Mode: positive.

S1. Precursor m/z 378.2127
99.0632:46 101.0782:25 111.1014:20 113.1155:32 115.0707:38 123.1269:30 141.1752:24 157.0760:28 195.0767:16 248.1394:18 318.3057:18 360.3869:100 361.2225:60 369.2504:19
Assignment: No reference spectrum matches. No confident formula. Small ions: 157.0760 C10H9N2+. It comes off at 17.8 min.

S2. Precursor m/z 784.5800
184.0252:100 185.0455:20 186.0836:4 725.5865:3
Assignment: Ion formula probably C44H83NO8P+. A better scan would help confirm this. It comes off at 17.9 min.

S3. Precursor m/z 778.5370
146.9821:59[C2H5NaO4P+] 184.0738:4 313.2744:4 463.2227:5[C23H37NaO6P+] 573.4885:27[C37H65O4+] 595.4709:100 719.4637:20[C39H69NaO8P+ (loss of C3H9N)] 778.5369:6[C42H78NNaO8P+ precursor]
Assignment: Ion formula probably C42H78NNaO8P+. It comes off at 18.0 min.

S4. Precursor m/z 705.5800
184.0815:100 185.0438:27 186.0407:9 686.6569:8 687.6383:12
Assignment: Ion formula probably C40H82O7P+. A better scan would help confirm this. Much of the strong signal is not assigned to this ion. It comes off at 18.1 min.

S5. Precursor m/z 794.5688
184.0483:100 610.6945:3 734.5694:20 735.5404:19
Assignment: Ion formula probably C45H81NO8P+. A better scan would help confirm this. It comes off at 18.2 min.

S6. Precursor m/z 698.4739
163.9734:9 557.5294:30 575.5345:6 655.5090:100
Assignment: Composition C36H70NNaO8P+; not identified further. A better scan would help confirm this. Much of the strong signal is not assigned to this ion. It comes off at 18.2 min.

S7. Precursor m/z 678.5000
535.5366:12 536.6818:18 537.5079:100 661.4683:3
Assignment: Ion formula probably C44H69ClNO2+. A better scan would help confirm this. It comes off at 18.2 min.

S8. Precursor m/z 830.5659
146.9819:50[C2H5NaO4P+] 625.5193:23 647.5010:100 771.4937:15[C43H73NaO8P+ (loss of C3H9N)] 830.5684:5[C46H82NNaO8P+ precursor]
Assignment: C46H82NNaO8P+; most likely C46H82NO8P as [M+Na]+. No structure assigned. Likely class: Glycerophospholipids. It comes off at 19.0 min.

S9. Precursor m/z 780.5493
146.9819:94[C2H5NaO4P+] 184.0734:10 465.2377:7[C23H39NaO6P+] 575.5037:47 597.4854:100 721.4778:27[C39H71NaO8P+ (loss of C3H9N)] 780.5515:10[C42H80NNaO8P+ precursor]
Assignment: C42H80NNaO8P+; most likely C42H80NO8P as [M+Na]+. No structure assigned. It comes off at 19.2 min.

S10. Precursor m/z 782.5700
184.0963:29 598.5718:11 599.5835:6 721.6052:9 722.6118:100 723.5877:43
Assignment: Ion formula probably C44H81NO8P+. A better scan would help confirm this. Much of the strong signal is not assigned to this ion. It comes off at 19.2 min.

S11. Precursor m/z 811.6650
184.0521:97 185.0291:21 186.0306:8 751.4858:4 753.6148:100[C45H86O6P+ (loss of C2H6N2)]
Assignment: Tentatively the lipid SM 42:3;O2 (C47H91N2O6P, [M+H]+). A better scan would help confirm this. It comes off at 19.5 min.

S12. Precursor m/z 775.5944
146.9819:100 184.0733:5[C5H15NO4P+] 272.2968:3 474.2970:6[C24H45NO6P+] 570.5474:51[C35H72NO4+] 592.5291:64[C37H70NO4+] 716.5217:14[C39H75NO8P+ (loss of C3H9N)] 775.5949:5[C42H84N2O8P+ precursor]
Assignment: Ion formula probably C42H84N2O8P+. A better scan would help confirm this. It comes off at 19.5 min.

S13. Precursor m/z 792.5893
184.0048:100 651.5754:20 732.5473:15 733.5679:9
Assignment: Ion formula probably C46H83NO7P+. A better scan would help confirm this. It comes off at 19.6 min.

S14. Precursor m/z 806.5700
146.9819:43[C2H5NaO4P+] 491.2538:3 601.5193:26 623.5016:100 747.4938:57[C41H73NaO8P+ (loss of C3H9N)] 806.5678:33[C44H82NNaO8P+ precursor]
Assignment: Probably PC 36:3, C44H82NO8P, as [M+Na]+. It comes off at 19.6 min.

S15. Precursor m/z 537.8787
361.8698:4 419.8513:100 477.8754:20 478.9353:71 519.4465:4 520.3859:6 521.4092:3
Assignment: Reads as inorganic or metal-containing ion. It comes off at 19.7 min.

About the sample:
Species: Homo sapiens
Instrument: LTQ Velos ETD
Study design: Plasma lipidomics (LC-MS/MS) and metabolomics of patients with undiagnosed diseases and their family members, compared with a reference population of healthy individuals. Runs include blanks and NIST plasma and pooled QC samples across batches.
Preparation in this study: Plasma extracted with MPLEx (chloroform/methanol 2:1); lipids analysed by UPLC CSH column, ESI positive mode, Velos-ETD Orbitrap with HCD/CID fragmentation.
Method: LC-MS/MS lipidomics, positive mode
Clinical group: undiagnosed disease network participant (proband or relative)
Material: blood plasma
Study: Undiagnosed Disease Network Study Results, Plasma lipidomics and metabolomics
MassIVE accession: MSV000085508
